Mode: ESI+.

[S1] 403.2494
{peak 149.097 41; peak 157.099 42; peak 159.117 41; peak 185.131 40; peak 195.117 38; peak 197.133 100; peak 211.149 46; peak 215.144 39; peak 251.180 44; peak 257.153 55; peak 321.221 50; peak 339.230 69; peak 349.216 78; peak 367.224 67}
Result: [M+H]+ of C24H34O5; best candidate, uncertain: Dehydrocholic acid, CC(CCC(=O)O)C1CCC2C3C(=O)CC4CC(=O)CCC4(C)C3CC(=O)C12C. Class: Steroids and steroid derivatives. Eluted at 4.4 min.
Chance of each structure for C24H34O5 [M+H]+: Dehydrocholic acid, CC(CCC(=O)O)C1CCC2C3C(=O)CC4CC(=O)CCC4(C)C3CC(=O)C12C (63%); CC(CCC(=O)O)C1CCC2C3CC(=O)C4CC(=O)CCC4(C)C3CC(=O)C12C (8%); 3,12,15-Trioxo-5beta-cholan-24-oic Acid, CC(CCC(=O)O)C1CC(=O)C2C3CCC4CC(=O)CCC4(C)C3CC(=O)C12C (3%); not listed (26%)
Peak assignments: 367.224 = C24H31O3+ loss of 2 H2O; 349.216 = C24H29O2+ loss of 3 H2O; 339.230 = C23H31O2+ loss of CH2O2 + H2O; 321.221 = C23H29O+ loss of CH6O4; 257.153 = C17H21O2+; 251.180 = C19H23+; 215.144 = C15H19O+; 211.149 = C16H19+; 197.133 = C15H17+; 195.117 = C15H15+; 185.131 = C14H17+; 159.117 = C12H15+; 157.099 = C12H13+; 149.097 = C10H13O+

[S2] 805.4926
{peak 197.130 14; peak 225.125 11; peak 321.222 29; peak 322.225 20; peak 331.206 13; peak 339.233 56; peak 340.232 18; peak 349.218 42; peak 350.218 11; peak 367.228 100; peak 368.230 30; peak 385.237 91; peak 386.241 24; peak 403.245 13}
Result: Ion formula probably C48H69O10+. Another ion of the same compound would help confirm this. Eluted at 4.4 min.
Peak assignments: 385.237 = C24H33O4+; 339.233 = C23H31O2+; 331.206 = C24H27O+; 321.222 = C23H29O+; 225.125 = C16H17O+; 197.130 = C15H17+

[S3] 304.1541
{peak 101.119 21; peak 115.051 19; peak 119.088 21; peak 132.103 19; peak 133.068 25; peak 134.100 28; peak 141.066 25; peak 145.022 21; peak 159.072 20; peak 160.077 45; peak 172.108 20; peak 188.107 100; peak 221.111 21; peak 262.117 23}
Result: Ion formula probably C17H22NO4+. Much of the strong signal is not assigned to this ion. Eluted at 4.2 min.

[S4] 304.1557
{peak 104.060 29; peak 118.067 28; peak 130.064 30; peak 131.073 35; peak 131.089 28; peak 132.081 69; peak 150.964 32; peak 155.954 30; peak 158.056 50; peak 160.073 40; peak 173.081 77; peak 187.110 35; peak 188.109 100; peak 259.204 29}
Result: Ion formula probably C17H22NO4+. Much of the strong signal is not assigned to this ion. Eluted at 4.4 min.

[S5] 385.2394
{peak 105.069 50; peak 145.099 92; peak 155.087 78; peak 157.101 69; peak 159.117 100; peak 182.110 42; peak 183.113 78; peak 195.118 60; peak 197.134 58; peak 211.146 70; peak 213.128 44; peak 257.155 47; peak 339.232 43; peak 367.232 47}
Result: Ion formula probably C24H33O4+. Eluted at 4.4 min.
Peak assignments: 339.232 = C23H31O2+ loss of CH2O2; 257.155 = C17H21O2+; 213.128 = C15H17O+; 211.146 = C16H19+; 195.118 = C15H15+; 159.117 = C12H15+; 157.101 = C12H13+; 145.099 = C11H13+; 105.069 = C8H9+

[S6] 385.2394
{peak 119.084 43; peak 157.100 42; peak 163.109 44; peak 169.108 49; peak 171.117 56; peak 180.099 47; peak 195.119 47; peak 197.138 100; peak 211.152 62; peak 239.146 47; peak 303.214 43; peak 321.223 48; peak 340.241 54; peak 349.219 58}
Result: Ion formula probably C24H33O4+. This scan alone may not settle the call. Much of the strong signal is not assigned to this ion. Eluted at 4.4 min.

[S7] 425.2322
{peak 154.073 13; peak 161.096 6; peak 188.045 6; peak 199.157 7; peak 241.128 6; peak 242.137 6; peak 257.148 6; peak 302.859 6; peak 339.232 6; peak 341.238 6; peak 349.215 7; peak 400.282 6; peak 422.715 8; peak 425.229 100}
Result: Ion formula C24H34NaO5+; adduct and structure open. Another ion of the same compound would help confirm this. Eluted at 4.4 min.

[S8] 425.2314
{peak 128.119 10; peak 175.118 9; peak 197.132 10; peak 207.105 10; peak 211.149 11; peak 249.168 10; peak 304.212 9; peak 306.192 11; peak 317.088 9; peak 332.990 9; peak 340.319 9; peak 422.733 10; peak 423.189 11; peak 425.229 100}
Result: Ion formula C24H34NaO5+; adduct and structure open. Another ion of the same compound would help confirm this. Eluted at 4.4 min.

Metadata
Instrument: maXis
Preparation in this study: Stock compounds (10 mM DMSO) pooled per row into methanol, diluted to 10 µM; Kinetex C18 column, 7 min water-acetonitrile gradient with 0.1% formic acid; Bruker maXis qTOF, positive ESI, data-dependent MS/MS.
Dose: 10 µM
Run type: standard
Extract: methanol
Project: NIH Pharmacologically Active Library
Accession: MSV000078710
